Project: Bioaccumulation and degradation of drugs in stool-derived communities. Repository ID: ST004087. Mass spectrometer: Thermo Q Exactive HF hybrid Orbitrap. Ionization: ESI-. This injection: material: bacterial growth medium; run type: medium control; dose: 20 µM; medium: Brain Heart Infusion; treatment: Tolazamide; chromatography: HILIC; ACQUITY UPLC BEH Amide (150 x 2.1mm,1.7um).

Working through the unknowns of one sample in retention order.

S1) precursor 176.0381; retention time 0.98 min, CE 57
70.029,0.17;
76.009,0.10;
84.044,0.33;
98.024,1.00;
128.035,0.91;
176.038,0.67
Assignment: [M-H]- of C6H11NO3S, probably N-formyl-l-methionine, CSCCC(NC=O)C(=O)O. Likely class: Carboxylic acids and derivatives.
Assigned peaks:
70.029 = C3H4NO- (loss of C3H6O2S)
84.044 = C4H6NO- (loss of C2H4O2S)
98.024 = C4H4NO2- (loss of C2H6OS)
128.035 = C5H6NO3- (loss of CH4S)
176.038 = C6H10NO3S- precursor
Chance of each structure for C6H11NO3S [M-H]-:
N-formyl-l-methionine, CSCCC(NC=O)C(=O)O: 0.74
other: 0.26

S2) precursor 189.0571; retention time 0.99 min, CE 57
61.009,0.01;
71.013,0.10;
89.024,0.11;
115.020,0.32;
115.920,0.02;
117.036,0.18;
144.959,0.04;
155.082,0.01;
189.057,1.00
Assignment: Tentative formulas, best first: C8H13O3S- 0.76. If right, neutral C8H14O3S, [M-H]-. Under C8H13O3S-: fragment formulas: 117.036 C5H9OS-, 115.020 C5H7OS-, 89.024 C3H5O3-, 71.013 C3H3O2-.

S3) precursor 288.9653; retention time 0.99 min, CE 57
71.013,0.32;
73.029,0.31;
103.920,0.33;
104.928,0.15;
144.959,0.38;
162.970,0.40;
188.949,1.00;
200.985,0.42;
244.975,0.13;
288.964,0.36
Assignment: Reads as inorganic or metal-containing ion.

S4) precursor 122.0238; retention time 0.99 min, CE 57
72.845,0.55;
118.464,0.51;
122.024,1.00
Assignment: Tentative composition C6H4NO2-. A better scan would help confirm this. Much of the strong signal is not assigned to this ion.

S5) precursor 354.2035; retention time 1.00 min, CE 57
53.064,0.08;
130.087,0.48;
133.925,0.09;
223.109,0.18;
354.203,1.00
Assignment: Tentative composition C17H28N3O5-. A better scan would help confirm this.
Assigned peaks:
130.087 = C6H12NO2-
354.203 = C17H28N3O5- precursor

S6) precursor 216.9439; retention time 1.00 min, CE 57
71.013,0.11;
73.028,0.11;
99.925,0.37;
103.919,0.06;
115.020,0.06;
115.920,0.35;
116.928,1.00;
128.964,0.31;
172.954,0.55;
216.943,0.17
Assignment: Reads as inorganic or metal-containing ion.

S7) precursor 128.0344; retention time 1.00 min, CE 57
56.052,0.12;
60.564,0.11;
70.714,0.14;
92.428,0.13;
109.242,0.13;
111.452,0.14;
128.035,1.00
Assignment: Composition C5H6NO3-; not identified further. A better scan would help confirm this.

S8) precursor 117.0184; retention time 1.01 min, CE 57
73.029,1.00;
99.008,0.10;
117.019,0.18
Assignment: [M-H]- of C4H6O4, probably Succinic acid, O=C(O)CCC(=O)O.
Assigned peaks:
73.029 = C3H5O2- (loss of CO2)
99.008 = C4H3O3- (loss of H2O)
117.019 = C4H5O4- precursor
Chance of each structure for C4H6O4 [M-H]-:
Succinic acid, O=C(O)CCC(=O)O: 0.72
other: 0.28

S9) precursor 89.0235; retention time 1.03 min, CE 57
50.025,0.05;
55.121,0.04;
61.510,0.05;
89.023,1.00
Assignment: Composition C3H5O3-; not identified further. A better scan would help confirm this.

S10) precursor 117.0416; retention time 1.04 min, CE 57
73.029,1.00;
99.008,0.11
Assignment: Reads as multiply charged ion. Another ion of the same compound would help confirm this. The spectrum may be mixed.

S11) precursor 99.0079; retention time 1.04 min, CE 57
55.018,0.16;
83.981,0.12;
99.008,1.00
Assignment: Likely formula C4H4O3 ([M-H]-, ion C4H3O3-). A better scan would help confirm this.
Assigned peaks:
55.018 = C3H3O- (loss of CO2)
99.008 = C4H3O3- precursor
Chance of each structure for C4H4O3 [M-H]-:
Succinic anhydride, O=C1CCC(=O)O1: 0.13
other: 0.87

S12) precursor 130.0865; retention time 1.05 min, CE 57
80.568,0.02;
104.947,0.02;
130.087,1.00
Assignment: Tentative composition C6H12NO2-. A better scan would help confirm this.

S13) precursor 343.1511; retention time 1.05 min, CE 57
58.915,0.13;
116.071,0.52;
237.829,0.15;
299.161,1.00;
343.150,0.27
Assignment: Tentative composition C15H23N2O7-. A better scan would help confirm this.
Assigned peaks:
116.071 = C5H10NO2-
299.161 = C14H23N2O5- (loss of CO2)
343.150 = C15H23N2O7- precursor

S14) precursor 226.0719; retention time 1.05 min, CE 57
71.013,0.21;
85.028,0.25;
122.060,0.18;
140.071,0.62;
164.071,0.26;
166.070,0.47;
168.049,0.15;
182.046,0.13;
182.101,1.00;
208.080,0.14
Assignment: Composition C10H12NO5-; not identified further. Another ion of the same compound would help confirm this. The spectrum may be mixed.

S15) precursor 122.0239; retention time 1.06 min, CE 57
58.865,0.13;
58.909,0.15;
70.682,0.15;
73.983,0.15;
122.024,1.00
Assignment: Tentative composition C6H4NO2-. A better scan would help confirm this.

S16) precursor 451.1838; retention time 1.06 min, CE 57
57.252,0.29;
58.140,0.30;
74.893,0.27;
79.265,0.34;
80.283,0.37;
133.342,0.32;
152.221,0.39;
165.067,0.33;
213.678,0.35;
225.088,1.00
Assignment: Composition C20H27N4O8-; not identified further. Another ion of the same compound would help confirm this. Much of the strong signal is not assigned to this ion.

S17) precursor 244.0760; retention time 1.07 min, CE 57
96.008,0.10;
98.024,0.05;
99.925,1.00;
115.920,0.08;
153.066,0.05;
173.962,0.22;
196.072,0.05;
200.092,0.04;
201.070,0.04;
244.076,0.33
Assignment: Likely formula C9H15N3O3S ([M-H]-, ion C9H14N3O3S-). Much of the strong signal is not assigned to this ion.

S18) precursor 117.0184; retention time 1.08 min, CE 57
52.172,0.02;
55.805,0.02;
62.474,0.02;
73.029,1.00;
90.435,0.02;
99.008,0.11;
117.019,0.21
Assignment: [M-H]- of C4H6O4, probably Succinic acid, O=C(O)CCC(=O)O.
Assigned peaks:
73.029 = C3H5O2- (loss of CO2)
99.008 = C4H3O3- (loss of H2O)
117.019 = C4H5O4- precursor
Chance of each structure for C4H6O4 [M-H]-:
Succinic acid, O=C(O)CCC(=O)O: 0.72
other: 0.28

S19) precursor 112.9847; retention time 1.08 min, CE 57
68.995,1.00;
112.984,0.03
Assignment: [M-H]- of C2HF3O2, probably Trifluoroacetic acid, O=C(O)C(F)(F)F. Likely class: Carboxylic acids and derivatives. A better scan would help confirm this.
Assigned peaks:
68.995 = CF3- (loss of CO2)
112.984 = C2F3O2- precursor
Chance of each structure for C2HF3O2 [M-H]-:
Trifluoroacetic acid, O=C(O)C(F)(F)F: 0.76
other: 0.24

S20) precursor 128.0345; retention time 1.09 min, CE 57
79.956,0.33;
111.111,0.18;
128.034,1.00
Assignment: Composition C5H6NO3-; not identified further. A better scan would help confirm this.

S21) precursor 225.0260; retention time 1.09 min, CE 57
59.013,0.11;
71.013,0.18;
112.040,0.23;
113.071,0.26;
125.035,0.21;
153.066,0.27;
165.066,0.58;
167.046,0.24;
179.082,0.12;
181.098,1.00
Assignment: No annotation. The spectrum may be mixed.

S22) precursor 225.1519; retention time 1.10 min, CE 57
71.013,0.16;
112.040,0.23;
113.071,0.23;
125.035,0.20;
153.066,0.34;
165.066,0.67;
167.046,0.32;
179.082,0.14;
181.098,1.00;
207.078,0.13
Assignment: Not annotated. The spectrum may be mixed.

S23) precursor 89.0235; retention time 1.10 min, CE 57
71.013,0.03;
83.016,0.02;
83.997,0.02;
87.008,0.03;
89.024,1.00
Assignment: Tentative composition C3H5O3-.

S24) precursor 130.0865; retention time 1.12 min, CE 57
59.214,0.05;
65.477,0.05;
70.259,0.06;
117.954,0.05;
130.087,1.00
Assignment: Tentative composition C6H12NO2-. A better scan would help confirm this.

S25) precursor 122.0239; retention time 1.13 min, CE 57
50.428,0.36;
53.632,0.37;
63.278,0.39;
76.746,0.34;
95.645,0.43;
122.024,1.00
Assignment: Tentative composition C6H4NO2-. A better scan would help confirm this. Much of the strong signal is not assigned to this ion.

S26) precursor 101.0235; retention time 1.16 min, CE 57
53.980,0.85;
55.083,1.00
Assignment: Tentative composition C4H5O3-. Another ion of the same compound would help confirm this. The spectrum may be mixed.

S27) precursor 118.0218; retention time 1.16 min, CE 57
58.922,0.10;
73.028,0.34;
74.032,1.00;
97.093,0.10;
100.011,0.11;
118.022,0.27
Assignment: Composition C4H5O4-; not identified further. The selected precursor is its M+1 isotope peak.

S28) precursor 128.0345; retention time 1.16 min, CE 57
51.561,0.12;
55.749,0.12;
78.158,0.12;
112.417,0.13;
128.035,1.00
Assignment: Composition C5H6NO3-; not identified further. A better scan would help confirm this.

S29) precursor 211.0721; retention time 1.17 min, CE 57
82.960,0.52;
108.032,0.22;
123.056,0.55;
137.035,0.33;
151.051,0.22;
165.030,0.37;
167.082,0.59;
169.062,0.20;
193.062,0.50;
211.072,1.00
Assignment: Neutral losses: H2O to 193.062, CO2 to 167.082, C2H6O to 165.030, C2H4O2 to 151.051.

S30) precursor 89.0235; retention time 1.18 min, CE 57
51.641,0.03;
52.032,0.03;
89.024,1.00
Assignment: Composition C3H5O3-; not identified further. A better scan would help confirm this.
